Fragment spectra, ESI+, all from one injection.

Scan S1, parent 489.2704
114.0550   98 C5H8NO2+, 131.0816   352 C5H11N2O2+, 146.0600   53 C9H8NO+, 159.0918   46 C10H11N2+, 188.0707   1000 C11H10NO2+,
189.0739   42, 205.0972   354 C11H13N2O2+, 257.1861   187 C13H25N2O3+, 285.1810   285 C14H25N2O4+
Best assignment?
Ion formula probably C25H37N4O6+. Elutes at 5.4 min.

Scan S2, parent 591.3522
105.0699   1000 C8H9+, 107.0492   525 C7H7O+, 107.0856   346 C8H11+, 109.0648   422 C7H9O+, 117.0699   324 C9H9+,
119.0856   498 C9H11+, 121.0649   583 C8H9O+, 123.0805   346 C8H11O+, 125.0597   378 C7H9O2+, 129.0699   346 C10H9+,
131.0856   825 C10H11+, 133.0648   408 C9H9O+, 133.1012   573 C10H13+, 135.0804   324 C9H11O+, 143.0856   429 C11H11+,
145.1011   439 C11H13+, 153.0910   309 C9H13O2+, 157.1013   392 C12H13+, 171.0805   445 C12H11O+, 183.1168   366 C14H15+,
203.1432   329 C14H19O+, 211.1117   516 C15H15O+, 221.1535   385 C14H21O2+, 223.1332   429 C13H19O3+, 227.1432   600 C16H19O+,
249.1490   324 C15H21O3+, 265.1586   595 C19H21O+, 293.1749   623 C17H25O4+
Annotation?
Ion formula probably C33H51O9+. Elutes at 5.6 min.

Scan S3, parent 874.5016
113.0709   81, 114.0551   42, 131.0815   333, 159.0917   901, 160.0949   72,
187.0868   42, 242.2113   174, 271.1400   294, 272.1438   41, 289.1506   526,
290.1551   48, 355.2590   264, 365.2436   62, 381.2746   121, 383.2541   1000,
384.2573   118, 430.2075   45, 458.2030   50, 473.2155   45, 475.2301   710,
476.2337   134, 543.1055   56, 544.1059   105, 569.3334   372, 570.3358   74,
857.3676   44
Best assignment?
By mass alone: 159.0917 C10H11N2+, 131.0815 C5H11N2O2+, 113.0709 C5H9N2O+. Elutes at 5.6 min.

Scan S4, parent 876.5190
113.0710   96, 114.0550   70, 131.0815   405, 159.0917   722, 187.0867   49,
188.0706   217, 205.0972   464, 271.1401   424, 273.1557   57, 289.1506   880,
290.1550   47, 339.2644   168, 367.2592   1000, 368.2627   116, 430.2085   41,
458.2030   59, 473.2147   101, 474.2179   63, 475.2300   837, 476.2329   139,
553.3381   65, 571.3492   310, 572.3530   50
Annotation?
By mass alone: 159.0917 C10H11N2+, 131.0815 C5H11N2O2+, 114.0550 C5H8NO2+, 113.0710 C5H9N2O+. Elutes at 5.4 min.

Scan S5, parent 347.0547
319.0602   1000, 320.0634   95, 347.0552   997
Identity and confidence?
Losses from the precursor: CO to 319.0602. Formula candidates: C12H15N2O8S+ (score 0.80, explains 87%). If right, neutral C12H14N2O8S, [M+H]+. Elutes at 5.3 min.

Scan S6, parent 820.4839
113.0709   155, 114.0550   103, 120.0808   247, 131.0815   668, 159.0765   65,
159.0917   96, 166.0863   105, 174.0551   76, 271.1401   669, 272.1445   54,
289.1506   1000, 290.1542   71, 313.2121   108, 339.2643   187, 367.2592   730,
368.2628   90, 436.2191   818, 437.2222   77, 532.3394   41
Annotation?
By mass alone: 159.0917 C10H11N2+, 159.0765 C6H11N2O3+, 131.0815 C5H11N2O2+, 120.0808 C8H10N+, 114.0550 C5H8NO2+, 113.0709 C5H9N2O+. Elutes at 5.4 min.

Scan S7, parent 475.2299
113.0596   44 C6H9O2+, 113.0710   75 C5H9N2O+, 115.0866   43 C5H11N2O+, 123.0803   51 C8H11O+, 130.0650   116 C9H8N+,
131.0815   179 C5H11N2O2+, 132.0807   47 C9H10N+, 158.0602   92 C10H8NO+, 159.0917   1000 C10H11N2+, 160.0952   75,
169.0856   40 C9H13O3+, 170.0598   136 C11H8NO+, 187.0865   146 C11H11N2O+, 193.0973   64 C10H13N2O2+, 226.1185   82 C10H16N3O3+,
255.1451   42 C11H19N4O3+, 256.1294   115 C11H18N3O4+, 271.1401   240 C11H19N4O4+, 272.1397   51 C15H18N3O2+, 273.1555   130 C11H21N4O4+,
289.1506   332 C11H21N4O5+, 412.1977   72 C21H26N5O4+ (loss of CH5NO2), 430.2085   175 C21H28N5O5+ (loss of CH3NO), 440.2425   40, 458.2032   51 C22H28N5O6+ (loss of NH3),
475.2301   375 C22H31N6O6+ precursor
Annotation?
C22H31N6O6+; most likely C22H30N6O6 as [M+H]+. No structure assigned. Elutes at 5.6 min.

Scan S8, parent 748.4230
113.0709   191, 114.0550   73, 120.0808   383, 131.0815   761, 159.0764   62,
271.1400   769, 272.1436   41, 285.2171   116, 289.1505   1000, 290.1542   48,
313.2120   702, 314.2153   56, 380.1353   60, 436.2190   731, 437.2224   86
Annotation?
By mass alone: 159.0764 C6H11N2O3+, 131.0815 C5H11N2O2+, 120.0808 C8H10N+, 114.0550 C5H8NO2+, 113.0709 C5H9N2O+. Elutes at 5.6 min.

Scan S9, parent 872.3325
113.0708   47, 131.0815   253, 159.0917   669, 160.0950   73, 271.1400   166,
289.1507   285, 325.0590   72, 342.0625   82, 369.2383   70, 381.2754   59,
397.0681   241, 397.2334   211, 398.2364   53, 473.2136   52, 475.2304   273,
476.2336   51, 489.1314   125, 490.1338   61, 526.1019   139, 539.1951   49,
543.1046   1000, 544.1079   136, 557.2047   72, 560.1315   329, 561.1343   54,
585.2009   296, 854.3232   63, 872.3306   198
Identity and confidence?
By mass alone: 159.0917 C10H11N2+, 131.0815 C5H11N2O2+. Elutes at 5.6 min.

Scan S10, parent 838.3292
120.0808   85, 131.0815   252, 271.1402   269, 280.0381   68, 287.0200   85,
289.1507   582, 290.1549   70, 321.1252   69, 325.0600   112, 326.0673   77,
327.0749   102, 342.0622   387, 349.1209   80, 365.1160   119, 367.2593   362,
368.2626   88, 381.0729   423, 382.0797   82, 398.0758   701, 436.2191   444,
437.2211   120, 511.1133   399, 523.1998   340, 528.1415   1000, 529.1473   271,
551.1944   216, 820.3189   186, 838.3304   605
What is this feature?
Losses from the precursor: H2O to 820.3189. By mass alone: 131.0815 C5H11N2O2+, 120.0808 C8H10N+. Elutes at 5.4 min.

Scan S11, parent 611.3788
105.0699   1000 C8H9+, 107.0491   498 C7H7O+, 107.0855   569 C8H11+, 117.0699   401 C9H9+, 119.0856   708 C9H11+,
121.0648   421 C8H9O+, 123.0804   441 C8H11O+, 125.0597   437 C7H9O2+, 131.0856   904 C10H11+, 133.1012   625 C10H13+,
141.0909   484 C8H13O2+, 143.0856   596 C11H11+, 145.1012   872 C11H13+, 149.0962   442 C10H13O+, 153.0910   479 C9H13O2+,
157.1012   463 C12H13+, 159.1169   490 C12H15+, 185.1326   414 C14H17+, 197.1173   734 C11H17O3+, 197.1322   522 C15H17+,
223.1329   882 C13H19O3+, 237.1122   753 C13H17O4+, 241.1586   932 C17H21O+, 255.1227   565 C13H19O5+, 293.1747   478 C17H25O4+,
317.1747   417 C19H25O4+, 319.1904   568 C19H27O4+, 337.2005   533 C19H29O5+
What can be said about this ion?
C33H55O10+; most likely C33H54O10 as [M+H]+. No structure assigned. Elutes at 5.3 min.
Candidates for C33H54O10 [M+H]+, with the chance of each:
CCCCC1C(=O)OC(C)C(O)C=CC=CC=CC=CC=C(C)C(O)CC(O)CC(O)CC(O)CC(O)CC(O)CC1O 0.45
other 0.55

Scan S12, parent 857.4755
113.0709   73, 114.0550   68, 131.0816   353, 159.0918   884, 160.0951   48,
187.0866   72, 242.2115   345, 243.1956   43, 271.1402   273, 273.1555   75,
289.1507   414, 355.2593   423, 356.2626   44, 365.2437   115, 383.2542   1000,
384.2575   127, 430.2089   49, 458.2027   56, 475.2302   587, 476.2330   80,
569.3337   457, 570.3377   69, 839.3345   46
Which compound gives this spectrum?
By mass alone: 159.0918 C10H11N2+, 131.0816 C5H11N2O2+, 114.0550 C5H8NO2+, 113.0709 C5H9N2O+. Elutes at 5.6 min.

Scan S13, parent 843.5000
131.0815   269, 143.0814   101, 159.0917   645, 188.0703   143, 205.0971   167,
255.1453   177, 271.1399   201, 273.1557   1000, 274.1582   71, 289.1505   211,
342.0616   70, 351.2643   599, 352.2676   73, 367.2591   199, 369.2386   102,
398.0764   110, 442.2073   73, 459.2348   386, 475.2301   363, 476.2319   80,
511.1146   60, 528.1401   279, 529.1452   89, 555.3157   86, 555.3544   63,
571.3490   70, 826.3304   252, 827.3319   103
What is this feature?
By mass alone: 159.0917 C10H11N2+, 143.0814 C6H11N2O2+, 131.0815 C5H11N2O2+. Elutes at 5.4 min.

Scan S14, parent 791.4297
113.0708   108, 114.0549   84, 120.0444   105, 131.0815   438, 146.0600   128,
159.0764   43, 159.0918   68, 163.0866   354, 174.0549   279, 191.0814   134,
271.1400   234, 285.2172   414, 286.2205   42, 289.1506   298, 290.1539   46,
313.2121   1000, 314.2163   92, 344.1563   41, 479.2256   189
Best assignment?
By mass alone: 159.0918 C10H11N2+, 131.0815 C5H11N2O2+, 114.0549 C5H8NO2+, 113.0708 C5H9N2O+. Elutes at 5.5 min.

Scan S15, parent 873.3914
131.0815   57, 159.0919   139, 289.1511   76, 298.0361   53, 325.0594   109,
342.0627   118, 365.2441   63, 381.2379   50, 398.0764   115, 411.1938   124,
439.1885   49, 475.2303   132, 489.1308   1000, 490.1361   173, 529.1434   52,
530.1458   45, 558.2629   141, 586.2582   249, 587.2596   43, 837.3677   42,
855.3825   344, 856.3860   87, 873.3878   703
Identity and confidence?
Losses from the precursor: H2O to 855.3825. By mass alone: 159.0919 C10H11N2+, 131.0815 C5H11N2O2+. Elutes at 5.4 min.

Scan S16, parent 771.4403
115.0866   43 C5H11N2O+, 131.0815   48 C5H11N2O2+, 159.0917   141 C10H11N2+, 170.0600   132 C11H8NO+, 273.1556   250,
297.2171   51 C16H29N2O3+, 313.2122   56, 414.2120   48, 442.2084   407, 443.2113   54,
459.2350   1000, 460.2380   141
Best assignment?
Ion formula probably C38H59N8O9+. Elutes at 5.5 min.

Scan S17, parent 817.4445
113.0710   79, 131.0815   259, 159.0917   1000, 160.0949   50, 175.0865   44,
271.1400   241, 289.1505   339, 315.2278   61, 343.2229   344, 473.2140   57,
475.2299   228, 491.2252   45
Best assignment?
By mass alone: 159.0917 C10H11N2+, 131.0815 C5H11N2O2+, 113.0710 C5H9N2O+. Elutes at 5.4 min.

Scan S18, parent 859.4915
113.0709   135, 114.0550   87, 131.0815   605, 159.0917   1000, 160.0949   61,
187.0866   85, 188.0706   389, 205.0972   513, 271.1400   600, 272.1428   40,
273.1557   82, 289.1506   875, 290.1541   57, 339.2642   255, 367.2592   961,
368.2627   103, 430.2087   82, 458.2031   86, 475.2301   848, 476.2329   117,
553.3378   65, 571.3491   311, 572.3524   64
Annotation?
By mass alone: 159.0917 C10H11N2+, 131.0815 C5H11N2O2+, 114.0550 C5H8NO2+, 113.0709 C5H9N2O+. Elutes at 5.3 min.

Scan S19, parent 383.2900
156.1383   43 C9H18NO+, 161.0921   82 C6H13N2O3+, 168.1383   43 C10H18NO+, 170.1540   48 C10H20NO+, 182.1538   48 C11H20NO+,
196.1697   98 C12H22NO+, 231.2108   110 C17H27+, 249.2213   194 C17H29O+, 266.2479   1000 C17H32NO+, 267.2514   90,
294.2428   554 C18H32NO2+ (loss of C3H7NO2), 295.2464   52
Identity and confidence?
C21H39N2O4+; most likely C21H38N2O4 as [M+H]+. No structure assigned. Elutes at 5.6 min.

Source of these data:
Organism: Streptomyces sp.
Mass spectrometer: Q Exactive
Sample: method: C18 reversed phase, positive mode DDA, Q Exactive; material: culture extract; medium: ISP-2 agar; time: 14 days; extract: methanol
Title: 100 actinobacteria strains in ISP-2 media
